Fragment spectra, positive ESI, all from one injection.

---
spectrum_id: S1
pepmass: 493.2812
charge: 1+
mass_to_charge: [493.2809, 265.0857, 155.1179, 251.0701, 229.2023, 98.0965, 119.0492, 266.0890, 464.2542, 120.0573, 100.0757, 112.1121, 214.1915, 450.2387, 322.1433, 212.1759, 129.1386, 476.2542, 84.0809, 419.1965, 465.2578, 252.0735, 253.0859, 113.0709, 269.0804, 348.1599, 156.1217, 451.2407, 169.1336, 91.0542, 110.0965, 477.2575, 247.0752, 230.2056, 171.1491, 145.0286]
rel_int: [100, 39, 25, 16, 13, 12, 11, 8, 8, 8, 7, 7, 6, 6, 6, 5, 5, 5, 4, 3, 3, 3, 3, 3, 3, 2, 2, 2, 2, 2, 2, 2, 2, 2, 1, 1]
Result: [M+H]+ of C28H36N4O4; a weak lead is O=C1C2c3cc(ccc3OC2c2ccc(O)cc2)C2CC(O)=NCCCN1CCCCNCCCN2 or something close to it. Confidence 0.52. RT = 126 s.
Fragment ions: 84.0809 C5H10N+; 91.0542 C7H7+; 98.0965 C6H12N+; 100.0757 C5H10NO+; 110.0965 C7H12N+; 112.1121 C7H14N+; 113.0709 C5H9N2O+; 119.0492 C8H7O+; 120.0573 C8H8O+•; 129.1386 C7H17N2+; 155.1179 C8H15N2O+; 169.1336 C9H17N2O+; 212.1759 C11H22N3O+; 214.1915 C11H24N3O+; 229.2023 C11H25N4O+; 247.0752 C17H11O2+; 251.0701 C16H11O3+; 253.0859 C16H13O3+; 265.0857 C17H13O3+; 269.0804 C16H13O4+; 322.1433 C20H20NO3+; 348.1599 C22H22NO3+; 419.1965 C25H27N2O4+; 450.2387 C26H32N3O4+; 464.2542 C27H34N3O4+; 476.2542 C28H34N3O4+; 493.2809 precursor
Ranked candidates for C28H36N4O4 [M+H]+: O=C1C2c3cc(ccc3OC2c2ccc(O)cc2)C2CC(O)=NCCCN1CCCCNCCCN2 (0.35); O=C1CC2NCCCNCCCCN(CCCN1)C(=O)C=Cc1ccc(O)c(c1)Oc1ccc2cc1 (0.12); O=C1CC2NCCCNCCCCN(CCCN1)C(=O)C1c3c(cccc32)OC1c1ccc(O)cc1 (0.11); O=C1CC2NCCCCNCCCN(CCCN1)C(=O)C1c3cc2ccc3OC1c1ccc(O)cc1 (0.06); other (0.36)

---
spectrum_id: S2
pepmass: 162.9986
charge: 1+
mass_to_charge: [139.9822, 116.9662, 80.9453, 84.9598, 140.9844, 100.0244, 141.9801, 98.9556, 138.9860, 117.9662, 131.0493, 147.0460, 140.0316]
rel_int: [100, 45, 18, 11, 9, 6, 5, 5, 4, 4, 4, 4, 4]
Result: Likely inorganic or metal-containing ion. Confidence 0.80. RT = 111 s

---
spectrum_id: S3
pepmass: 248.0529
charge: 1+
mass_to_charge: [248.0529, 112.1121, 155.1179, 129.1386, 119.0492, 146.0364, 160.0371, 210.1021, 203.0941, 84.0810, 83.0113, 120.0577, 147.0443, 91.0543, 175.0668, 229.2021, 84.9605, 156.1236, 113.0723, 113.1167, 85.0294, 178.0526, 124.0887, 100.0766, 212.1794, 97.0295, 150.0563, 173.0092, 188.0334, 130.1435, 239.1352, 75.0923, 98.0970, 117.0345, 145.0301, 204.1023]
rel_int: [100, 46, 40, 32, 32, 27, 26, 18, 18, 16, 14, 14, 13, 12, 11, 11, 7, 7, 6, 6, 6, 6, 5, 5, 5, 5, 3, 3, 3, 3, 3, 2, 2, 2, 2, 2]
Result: Tentative composition C10H11NNaO5+. This scan alone may not settle the call. RT = 124 s

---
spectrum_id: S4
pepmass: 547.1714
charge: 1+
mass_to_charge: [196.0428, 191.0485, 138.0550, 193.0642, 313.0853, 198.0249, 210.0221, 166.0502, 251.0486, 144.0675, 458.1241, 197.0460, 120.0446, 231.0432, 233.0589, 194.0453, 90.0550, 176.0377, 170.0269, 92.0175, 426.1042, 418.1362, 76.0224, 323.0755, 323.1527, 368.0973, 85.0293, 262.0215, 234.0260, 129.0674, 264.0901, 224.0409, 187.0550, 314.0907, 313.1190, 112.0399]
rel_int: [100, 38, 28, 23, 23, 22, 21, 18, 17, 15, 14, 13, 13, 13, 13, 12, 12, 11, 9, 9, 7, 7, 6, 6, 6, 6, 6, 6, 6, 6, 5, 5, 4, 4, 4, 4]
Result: Tentative composition C21H31N4O11S+. Confidence 0.63. RT = 112 s.
Fragment ions: 76.0224 C2H6NS+; 85.0293 C4H5O2+; 90.0550 C3H8NO2+; 92.0175 C2H6NOS+; 120.0446 C7H6NO+; 138.0550 C7H8NO2+; 144.0675 C9H8N2+•; 166.0502 C8H8NO3+; 170.0269 C7H8NO2S+; 176.0377 C6H10NO3S+; 194.0453 C9H8NO4+; 196.0428 C9H10NO2S+; 198.0249 C4H8NO8+; 210.0221 C9H8NO3S+; 224.0409 C6H10NO8+; 264.0901 C10H18NO5S+; 313.0853 C13H17N2O5S+; 426.1042 C18H20NO11+; 458.1241 C18H24N3O9S+

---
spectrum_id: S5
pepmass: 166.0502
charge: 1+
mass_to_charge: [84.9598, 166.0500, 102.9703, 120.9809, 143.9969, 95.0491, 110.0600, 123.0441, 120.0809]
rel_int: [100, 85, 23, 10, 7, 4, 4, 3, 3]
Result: Reads as calcium adduct ion (CaC2H12N3O3+). Confidence 0.59. RT = 108 s

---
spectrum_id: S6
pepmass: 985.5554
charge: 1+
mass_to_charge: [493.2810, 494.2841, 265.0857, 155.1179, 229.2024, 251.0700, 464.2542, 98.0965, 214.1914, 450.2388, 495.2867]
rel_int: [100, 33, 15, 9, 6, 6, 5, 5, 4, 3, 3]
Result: Tentative composition C56H73N8O8+. Confidence 0.62. RT = 128 s.
Fragment ions: 98.0965 C6H12N+; 155.1179 C8H15N2O+; 229.2024 C11H25N4O+; 251.0700 C16H11O3+

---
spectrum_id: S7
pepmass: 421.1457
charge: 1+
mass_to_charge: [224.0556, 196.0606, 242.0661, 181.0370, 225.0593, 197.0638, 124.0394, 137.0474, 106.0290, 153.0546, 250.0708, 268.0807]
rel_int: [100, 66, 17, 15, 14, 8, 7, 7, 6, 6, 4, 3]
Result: Likely COc1ccc2c(c1OC)OC(OC1OC(CO)C(O)C(O)C1O)C(=O)N2O or a close isomer (C16H21NO11, [M+NH4]+). Confidence 0.72. RT = 127 s.
Fragment ions: 106.0290 C6H4NO+; 124.0394 C6H6NO2+; 153.0546 C8H9O3+; 181.0370 C8H7NO4+•; 196.0606 C9H10NO4+; 224.0556 C10H10NO5+; 242.0661 C10H12NO6+
Ranked candidates for C16H21NO11 [M+NH4]+: COc1ccc2c(c1OC)OC(OC1OC(CO)C(O)C(O)C1O)C(=O)N2O (0.72); other (0.28)

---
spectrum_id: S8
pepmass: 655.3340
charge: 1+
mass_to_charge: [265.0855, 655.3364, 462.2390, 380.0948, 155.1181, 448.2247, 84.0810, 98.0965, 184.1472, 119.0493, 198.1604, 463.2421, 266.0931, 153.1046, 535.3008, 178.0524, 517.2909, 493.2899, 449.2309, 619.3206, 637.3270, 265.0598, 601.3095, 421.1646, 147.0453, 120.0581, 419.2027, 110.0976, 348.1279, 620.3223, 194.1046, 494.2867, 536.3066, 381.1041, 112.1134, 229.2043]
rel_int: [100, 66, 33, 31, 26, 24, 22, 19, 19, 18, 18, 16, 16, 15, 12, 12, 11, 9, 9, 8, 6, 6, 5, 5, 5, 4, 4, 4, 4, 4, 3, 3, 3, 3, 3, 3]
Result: C34H47N4O9+; most likely C34H46N4O9 as [M+H]+. No structure assigned. This scan alone may not settle the call. Confidence 0.71. RT = 116 s.
Fragment ions: 84.0810 C5H10N+; 98.0965 C6H12N+; 119.0493 C8H7O+; 155.1181 C8H15N2O+; 198.1604 C10H20N3O+; 265.0598 C15H9N2O3+; 265.0855 C17H13O3+; 266.0931 C15H12N3O2+; 380.0948 C15H16N4O8+•; 419.2027 C18H31N2O9+; 421.1646 C25H25O6+; 448.2247 C26H30N3O4+; 462.2390 C27H32N3O4+; 493.2899 C26H41N2O7+; 517.2909 C28H41N2O7+; 535.3008 C28H43N2O8+; 655.3364 precursor

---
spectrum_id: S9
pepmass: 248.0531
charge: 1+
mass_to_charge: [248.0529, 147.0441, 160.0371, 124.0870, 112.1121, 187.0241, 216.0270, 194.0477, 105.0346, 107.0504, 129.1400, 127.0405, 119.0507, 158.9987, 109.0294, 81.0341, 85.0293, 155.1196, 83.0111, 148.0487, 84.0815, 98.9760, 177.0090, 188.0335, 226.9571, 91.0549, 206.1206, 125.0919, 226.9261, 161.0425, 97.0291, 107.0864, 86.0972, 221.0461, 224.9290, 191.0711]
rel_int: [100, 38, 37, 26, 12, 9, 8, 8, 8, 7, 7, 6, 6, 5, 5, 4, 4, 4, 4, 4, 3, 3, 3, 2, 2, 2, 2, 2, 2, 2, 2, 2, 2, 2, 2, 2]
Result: C10H11NNaO5+; most likely C10H11NO5 as [M+Na]+. No structure assigned. Another ion of the same compound would help confirm this. Confidence 0.89. RT = 110 s.
Fragment ions: 81.0341 C5H5O+; 83.0111 C2H4NaO2+; 85.0293 C4H5O2+; 91.0549 C7H7+; 97.0291 C5H5O2+; 107.0864 C8H11+; 109.0294 C6H5O2+; 147.0441 C9H7O2+; 160.0371 C7H7NNaO2+; 187.0241 C8H6NNaO3+•; 188.0335 C10H6NO3+; 216.0270 C9H7NNaO4+; 248.0529 precursor

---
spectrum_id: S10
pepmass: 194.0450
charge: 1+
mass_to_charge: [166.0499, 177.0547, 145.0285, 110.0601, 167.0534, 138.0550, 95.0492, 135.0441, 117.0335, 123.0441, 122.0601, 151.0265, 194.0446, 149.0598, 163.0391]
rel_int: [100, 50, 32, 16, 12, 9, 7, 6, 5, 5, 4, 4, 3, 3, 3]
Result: Ion formula C9H8NO4+; adduct and structure open. Confidence 1.00. RT = 113 s.
Fragment ions: 95.0492 C6H7O+; 110.0601 C6H8NO+; 117.0335 C8H5O+; 122.0601 C7H8NO+; 123.0441 C7H7O2+; 135.0441 C8H7O2+; 138.0550 C7H8NO2+; 166.0499 C8H8NO3+; 194.0446 precursor
Ranked candidates: DIMBOA, COc1ccc2c(c1)OC(O)C(=O)N2O as [M+H-H2O]+ (0.30); 6-methoxy-2-oxo-1,3-benzoxazole-3-carbaldehyde, COc1ccc2c(c1)oc(=O)n2C=O as [M+H]+ (0.05); other (0.65)

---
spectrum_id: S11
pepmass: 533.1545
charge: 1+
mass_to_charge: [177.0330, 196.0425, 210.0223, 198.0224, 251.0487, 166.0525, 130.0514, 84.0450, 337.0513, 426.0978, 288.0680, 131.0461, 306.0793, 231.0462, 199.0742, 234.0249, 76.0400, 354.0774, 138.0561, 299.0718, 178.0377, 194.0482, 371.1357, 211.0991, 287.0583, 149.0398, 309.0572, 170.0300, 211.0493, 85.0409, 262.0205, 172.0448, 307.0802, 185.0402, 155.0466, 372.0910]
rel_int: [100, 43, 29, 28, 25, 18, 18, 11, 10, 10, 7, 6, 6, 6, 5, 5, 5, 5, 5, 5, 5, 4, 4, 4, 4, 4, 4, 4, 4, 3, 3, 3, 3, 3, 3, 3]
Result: C20H29N4O11S+; most likely C20H28N4O11S as [M+H]+. No structure assigned. Confidence 0.79. RT = 108 s.
Fragment ions: 76.0400 C2H6NO2+; 84.0450 C4H6NO+; 131.0461 C4H7N2O3+; 194.0482 C6H12NO4S+; 196.0425 C9H10NO2S+; 198.0224 C8H8NO3S+; 210.0223 C9H8NO3S+; 231.0462 C4H11N2O9+; 234.0249 C7H8NO8+; 287.0583 C12H15O6S+; 299.0718 C8H15N2O10+; 337.0513 C10H13N2O11+; 426.0978 C17H20N3O8S+

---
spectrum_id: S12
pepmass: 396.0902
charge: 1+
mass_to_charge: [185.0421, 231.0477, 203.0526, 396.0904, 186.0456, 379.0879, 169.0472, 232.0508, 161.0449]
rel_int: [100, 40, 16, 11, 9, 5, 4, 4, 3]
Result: Likely DIMBOA + O-Hex, COc1ccc2c(c1)OC(OC1OC(CO)C(O)C(O)C1O)C(=O)N2O or a close isomer (C15H19NO10, [M+Na]+). Confidence 0.86. RT = 119 s.
Fragment ions: 185.0421 C6H10NaO5+; 203.0526 C6H12NaO6+; 231.0477 C7H12NaO7+; 396.0904 precursor
Ranked candidates for C15H19NO10 [M+Na]+: DIMBOA + O-Hex, COc1ccc2c(c1)OC(OC1OC(CO)C(O)C(O)C1O)C(=O)N2O (0.86); other (0.14)

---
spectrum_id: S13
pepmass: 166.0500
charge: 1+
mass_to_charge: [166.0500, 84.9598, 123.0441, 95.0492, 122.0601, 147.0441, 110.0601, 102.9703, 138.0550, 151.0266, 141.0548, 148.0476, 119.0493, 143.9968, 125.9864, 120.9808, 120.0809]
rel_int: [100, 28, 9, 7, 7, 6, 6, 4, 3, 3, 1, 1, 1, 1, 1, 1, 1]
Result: Ion formula C8H8NO3+; adduct and structure open. Possibly formed in the source. RT = 114 s

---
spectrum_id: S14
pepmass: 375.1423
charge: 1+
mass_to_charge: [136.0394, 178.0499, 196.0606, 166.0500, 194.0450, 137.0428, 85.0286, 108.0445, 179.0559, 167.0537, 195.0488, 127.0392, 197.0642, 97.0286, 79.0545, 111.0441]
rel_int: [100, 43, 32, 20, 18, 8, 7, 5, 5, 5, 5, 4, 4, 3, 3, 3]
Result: By mass alone: 108.0445 C6H6NO+, 85.0286 C4H5O2+. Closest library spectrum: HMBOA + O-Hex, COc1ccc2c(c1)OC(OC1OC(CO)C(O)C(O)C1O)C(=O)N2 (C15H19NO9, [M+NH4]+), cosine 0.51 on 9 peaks; too weak to name it. RT = 129 s

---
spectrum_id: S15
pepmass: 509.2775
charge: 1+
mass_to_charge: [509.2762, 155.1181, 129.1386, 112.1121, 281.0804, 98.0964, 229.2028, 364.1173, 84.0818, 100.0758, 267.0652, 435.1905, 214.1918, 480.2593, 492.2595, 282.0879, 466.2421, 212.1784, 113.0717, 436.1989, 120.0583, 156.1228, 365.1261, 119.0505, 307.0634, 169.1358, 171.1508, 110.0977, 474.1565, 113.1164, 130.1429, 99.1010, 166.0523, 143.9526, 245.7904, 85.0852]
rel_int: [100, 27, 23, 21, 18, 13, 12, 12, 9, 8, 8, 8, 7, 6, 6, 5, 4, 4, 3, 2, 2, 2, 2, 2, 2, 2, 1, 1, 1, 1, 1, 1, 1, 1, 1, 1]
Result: C28H37N4O5+; most likely C28H36N4O5 as [M+H]+. No structure assigned. Confidence 0.80. RT = 109 s.
Fragment ions: 84.0818 C5H10N+; 98.0964 C6H12N+; 100.0758 C5H10NO+; 112.1121 C7H14N+; 113.0717 C5H9N2O+; 129.1386 C7H17N2+; 155.1181 C8H15N2O+; 214.1918 C11H24N3O+; 229.2028 C11H25N4O+; 267.0652 C16H11O4+; 281.0804 C17H13O4+; 282.0879 C15H12N3O3+; 364.1173 C21H18NO5+; 435.1905 C25H27N2O5+; 509.2762 precursor

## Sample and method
Organism or sample type: Zea mays
MS platform: Q-Exactive
Preparation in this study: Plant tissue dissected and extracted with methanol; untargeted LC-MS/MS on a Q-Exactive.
Treatment: untreated control
Extract: methanol
Material: corn plant tissue
Project: Corn-Bacillus Interaction V
Keywords: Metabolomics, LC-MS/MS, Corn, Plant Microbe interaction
